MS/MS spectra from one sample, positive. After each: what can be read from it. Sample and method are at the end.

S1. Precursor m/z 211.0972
strong (>30%): 149.0587 [C9H9O2+ (piece *CCOC(=O)c1ccccc1)]
medium (5-30%): 211.0996 193.1617 105.0325 [C7H5O+ benzoyl] 105.0096 153.0664 175.1348 97.0675 193.1189 150.0649 175.1151 199.0368
Which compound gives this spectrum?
[M+H]+ of C11H14O4, probably 2-(2-Hydroxyethoxy)ethyl benzoate, O=C(OCCOCCO)c1ccccc1. Class: Benzene and substituted derivatives. This scan alone may not settle the call. Confidence 0.71. Observed at 297 s.
Ranked candidates for C11H14O4 [M+H]+: 71% 2-(2-Hydroxyethoxy)ethyl benzoate, O=C(OCCOCCO)c1ccccc1 | 29% none of these

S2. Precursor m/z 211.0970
strong (>30%): 149.0608 [C9H9O2+ (piece *CCOC(=O)c1ccccc1)]
medium (5-30%): 211.0959 [C11H15O4+ (precursor)] 105.0347 [C7H5O+ benzoyl] 150.0645 97.0962 153.0978 175.1178 193.1172 149.0195 105.9968 190.1235
weak (<5%): 148.9216
Identity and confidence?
[M+H]+ of C11H14O4, probably 2-(2-Hydroxyethoxy)ethyl benzoate, O=C(OCCOCCO)c1ccccc1. Class: Benzene and substituted derivatives. This scan alone may not settle the call. Confidence 0.71. Observed at 300 s.
Ranked candidates for C11H14O4 [M+H]+: 71% 2-(2-Hydroxyethoxy)ethyl benzoate, O=C(OCCOCCO)c1ccccc1 | 29% none of these

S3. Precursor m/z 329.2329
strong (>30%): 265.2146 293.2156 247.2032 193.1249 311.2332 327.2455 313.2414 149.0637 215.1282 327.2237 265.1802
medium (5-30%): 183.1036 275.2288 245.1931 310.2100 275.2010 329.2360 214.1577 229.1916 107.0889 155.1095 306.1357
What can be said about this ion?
Ion formula probably C18H33O5+. This scan alone may not settle the call. Some main peaks are unassigned, so the spectrum may be mixed. Observed at 298 s.

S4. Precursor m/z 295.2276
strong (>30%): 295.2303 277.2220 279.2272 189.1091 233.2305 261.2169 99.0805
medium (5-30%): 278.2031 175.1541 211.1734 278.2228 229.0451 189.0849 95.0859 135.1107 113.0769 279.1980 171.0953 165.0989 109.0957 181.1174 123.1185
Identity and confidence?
Ion formula C18H31O3+; adduct and structure open. This scan alone may not settle the call. Some main peaks are unassigned, so the spectrum may be mixed. Observed at 302 s.

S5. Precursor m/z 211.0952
strong (>30%): 149.0607 [C9H9O2+ (piece *CCOC(=O)c1ccccc1)] 105.0344 [C7H5O+ benzoyl]
medium (5-30%): 105.0151 106.0433 103.8983 106.0342
weak (<5%): 193.1404 170.1243 193.1175 150.0635 123.0440 [C7H7O2+ (piece *OC(=O)c1ccccc1)]
What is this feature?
[M+H]+ of C11H14O4, probably 2-(2-Hydroxyethoxy)ethyl benzoate, O=C(OCCOCCO)c1ccccc1. Class: Benzene and substituted derivatives. Confidence 0.74. Observed at 296 s.
Ranked candidates for C11H14O4 [M+H]+: 74% 2-(2-Hydroxyethoxy)ethyl benzoate, O=C(OCCOCCO)c1ccccc1 | 26% none of these

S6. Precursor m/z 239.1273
strong (>30%): 163.0744 [C10H11O2+]
medium (5-30%): 105.0335 [C7H5O+] 123.0416 95.0831 85.1020 [C6H13+] 115.0662 145.1125 152.1265 141.0949 167.1172 195.0978 128.0788 221.1587 231.0842 203.1682 193.1958 163.0394 202.0757 137.0939 164.0826 217.0784 223.1619
Best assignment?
Likely formula C13H18O4 ([M+H]+, ion C13H19O4+). Class: Benzene and substituted derivatives. This scan alone may not settle the call. Confidence 0.93. Observed at 293 s.
Ranked candidates for C13H18O4 [M+H]+: 30% 1-(2-hydroxypropoxy)propan-2-yl benzoate, CC(O)COCC(C)OC(=O)c1ccccc1 | 11% 3-(3-hydroxypropoxy)propyl benzoate, O=C(OCCCOCCCO)c1ccccc1 | 5% 2-(2-hydroxypropoxy)propyl benzoate, CC(O)COC(C)COC(=O)c1ccccc1 | 5% 1-(1-hydroxypropan-2-yloxy)propan-2-yl benzoate, CC(CO)OCC(C)OC(=O)c1ccccc1 | 3% 2-(1-hydroxypropan-2-yloxy)propyl benzoate, CC(CO)OC(C)COC(=O)c1ccccc1 | 46% none of these

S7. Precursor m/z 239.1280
strong (>30%): 163.0739 [C10H11O2+]
medium (5-30%): 105.0341 [C7H5O+] 164.0790 123.0858 98.9844 133.0872 [C6H13O3+] 106.0381 121.0692 199.2194 111.1187 84.9745 201.0097 215.0262 117.0885 219.1395
What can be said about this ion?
Likely formula C13H18O4 ([M+H]+, ion C13H19O4+). Class: Benzene and substituted derivatives. This scan alone may not settle the call. Confidence 0.91. Observed at 306 s.
Ranked candidates for C13H18O4 [M+H]+: 17% 1-(2-hydroxypropoxy)propan-2-yl benzoate, CC(O)COCC(C)OC(=O)c1ccccc1 | 8% 1-(1-hydroxypropan-2-yloxy)propan-2-yl benzoate, CC(CO)OCC(C)OC(=O)c1ccccc1 | 8% 2-(2-hydroxypropoxy)propyl benzoate, CC(O)COC(C)COC(=O)c1ccccc1 | 5% 3-(3-hydroxypropoxy)propyl benzoate, O=C(OCCCOCCCO)c1ccccc1 | 4% 2-(1-hydroxypropan-2-yloxy)propyl benzoate, CC(CO)OC(C)COC(=O)c1ccccc1 | 58% none of these

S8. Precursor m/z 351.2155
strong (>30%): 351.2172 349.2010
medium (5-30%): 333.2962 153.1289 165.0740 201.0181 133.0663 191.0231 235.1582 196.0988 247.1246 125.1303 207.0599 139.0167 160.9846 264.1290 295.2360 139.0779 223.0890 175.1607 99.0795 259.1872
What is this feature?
Ion formula probably C20H31O5+. This scan alone may not settle the call. Observed at 299 s.

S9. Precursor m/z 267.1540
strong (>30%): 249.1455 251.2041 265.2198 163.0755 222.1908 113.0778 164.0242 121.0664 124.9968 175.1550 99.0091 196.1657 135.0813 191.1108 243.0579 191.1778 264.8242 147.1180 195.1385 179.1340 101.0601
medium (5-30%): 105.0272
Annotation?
Neutral losses: H2O to 249.1455. No formula scored well. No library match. Observed at 295 s.

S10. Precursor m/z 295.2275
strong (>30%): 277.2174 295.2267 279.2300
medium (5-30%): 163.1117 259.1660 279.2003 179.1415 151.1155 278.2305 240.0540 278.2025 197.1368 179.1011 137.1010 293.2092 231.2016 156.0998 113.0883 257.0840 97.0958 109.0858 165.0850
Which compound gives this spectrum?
Ion formula probably C18H31O3+. Some main peaks are unassigned, so the spectrum may be mixed. Observed at 304 s.

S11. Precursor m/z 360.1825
strong (>30%): 163.0757 [C10H11O2+]
medium (5-30%): 164.0728 105.0350 [C7H5O+] 109.1008 [C8H13+] 329.1896 207.1445 188.1426 [C13H18N+] 237.1171 307.2784 167.0791 203.0670 333.1900 305.1956 234.1223 175.0811 211.0514 147.0112 173.0482 179.1422 [C12H19O+] 319.1207 209.0888 189.0845
Which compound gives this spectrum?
Ion formula probably C20H26NO5+. This scan alone may not settle the call. Confidence 0.74. Observed at 298 s.

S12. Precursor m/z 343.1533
strong (>30%): 163.0769 [C10H11O2+]
medium (5-30%): 105.0353 [C7H5O+] 149.0614 [C9H9O2+] 164.0756 323.2268 306.1961 177.0571
weak (<5%): 225.1146 [C12H17O4+] 221.1481 229.1382 327.2212 148.9517 107.0900 289.1883
Identity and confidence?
Tentatively Di(propylene glycol) dibenzoate, CC(COCC(C)OC(=O)c1ccccc1)OC(=O)c1ccccc1 (C20H22O5, [M+H]+). Class: Benzene and substituted derivatives. Confidence 0.63. Observed at 306 s.
Ranked candidates for C20H22O5 [M+H]+: 63% Di(propylene glycol) dibenzoate, CC(COCC(C)OC(=O)c1ccccc1)OC(=O)c1ccccc1 | 6% 2-(2-benzoyloxypropoxy)propyl benzoate, CC(COC(=O)c1ccccc1)OCC(C)OC(=O)c1ccccc1 | 31% none of these

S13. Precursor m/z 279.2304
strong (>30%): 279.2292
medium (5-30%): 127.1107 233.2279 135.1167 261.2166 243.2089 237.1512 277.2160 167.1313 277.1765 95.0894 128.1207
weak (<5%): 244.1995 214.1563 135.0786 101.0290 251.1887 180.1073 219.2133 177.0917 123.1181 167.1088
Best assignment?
Ion formula C18H31O2+; adduct and structure open. Observed at 294 s.

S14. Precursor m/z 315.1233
strong (>30%): 149.0594 [C9H9O2+ (piece *CCOC(=O)c1ccccc1)]
medium (5-30%): 149.0334 279.2341 150.0621 105.0328 [C7H5O+ benzoyl]
weak (<5%): 278.2175 277.2177
Which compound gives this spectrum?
[M+H]+ of C18H18O5, probably Diethylene glycol dibenzoate, O=C(OCCOCCOC(=O)c1ccccc1)c1ccccc1. This scan alone may not settle the call. Confidence 0.83. Observed at 305 s.
Ranked candidates for C18H18O5 [M+H]+: 83% Diethylene glycol dibenzoate, O=C(OCCOCCOC(=O)c1ccccc1)c1ccccc1 | 17% none of these

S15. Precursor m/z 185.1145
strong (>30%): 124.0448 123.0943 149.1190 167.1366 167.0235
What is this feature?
Ion formula probably C10H17O3+. This scan alone may not settle the call. Observed at 309 s.

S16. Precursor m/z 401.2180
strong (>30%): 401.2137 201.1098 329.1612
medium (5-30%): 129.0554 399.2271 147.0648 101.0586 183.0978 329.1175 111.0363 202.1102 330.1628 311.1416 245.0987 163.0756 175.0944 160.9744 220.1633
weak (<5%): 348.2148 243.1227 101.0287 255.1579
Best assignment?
Ion formula C20H33O8+; adduct and structure open. This scan alone may not settle the call. Observed at 303 s.

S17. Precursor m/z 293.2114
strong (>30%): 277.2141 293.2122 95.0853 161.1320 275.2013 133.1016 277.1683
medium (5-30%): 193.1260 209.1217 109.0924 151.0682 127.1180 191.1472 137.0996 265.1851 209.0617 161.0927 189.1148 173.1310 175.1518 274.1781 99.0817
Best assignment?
Ion formula probably C18H29O3+. Observed at 298 s.

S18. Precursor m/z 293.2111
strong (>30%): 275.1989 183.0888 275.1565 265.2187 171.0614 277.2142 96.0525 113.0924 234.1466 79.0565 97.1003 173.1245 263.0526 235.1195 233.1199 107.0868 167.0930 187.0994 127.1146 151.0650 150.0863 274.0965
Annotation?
Ion formula C18H29O3+; adduct and structure open. This scan alone may not settle the call. Some main peaks are unassigned, so the spectrum may be mixed. Observed at 295 s.

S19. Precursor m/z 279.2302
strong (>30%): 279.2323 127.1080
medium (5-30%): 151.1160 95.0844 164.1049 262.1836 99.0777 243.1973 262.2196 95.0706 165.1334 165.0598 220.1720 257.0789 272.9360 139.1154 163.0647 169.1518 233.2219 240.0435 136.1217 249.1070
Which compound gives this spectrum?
Ion formula probably C18H31O2+. This scan alone may not settle the call. Observed at 297 s.

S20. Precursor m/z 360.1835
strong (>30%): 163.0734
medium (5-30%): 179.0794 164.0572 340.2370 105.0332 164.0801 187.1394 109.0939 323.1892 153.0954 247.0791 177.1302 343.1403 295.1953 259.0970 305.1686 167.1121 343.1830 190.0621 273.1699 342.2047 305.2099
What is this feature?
Ion formula probably C20H26NO5+. This scan alone may not settle the call. Some main peaks are unassigned, so the spectrum may be mixed. Observed at 305 s.

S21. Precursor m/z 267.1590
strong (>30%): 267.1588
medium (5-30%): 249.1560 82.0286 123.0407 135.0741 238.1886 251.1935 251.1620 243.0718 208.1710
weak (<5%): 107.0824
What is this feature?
Ion formula probably C15H23O4+. This scan alone may not settle the call. Observed at 299 s.

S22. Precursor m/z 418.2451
strong (>30%): 401.2174 [C20H33O8+] 201.1113 [C10H17O4+] 418.2476 [C20H36NO8+ (precursor)]
medium (5-30%): 402.2182 129.0562 [C6H9O3+] 416.3080 147.0614 111.0428 [C6H7O2+] 261.1071 202.1154 255.1585 [C14H23O4+] 402.1643 403.2184 312.1543 183.0929 399.2387 399.2254 101.0559 333.1543 [C15H25O8+] 329.1487 383.2265 227.1287 [C12H19O4+]
Which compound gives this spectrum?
Ion formula probably C20H36NO8+. Confidence 0.67. Observed at 302 s.

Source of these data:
Organism or sample type: Homo sapiens
MS platform: maXis
Clinical group: deceased
Method: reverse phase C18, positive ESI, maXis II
Extract: 80% methanol
Treatment: decomposition of donor body outdoors
Material: skin swab
Project: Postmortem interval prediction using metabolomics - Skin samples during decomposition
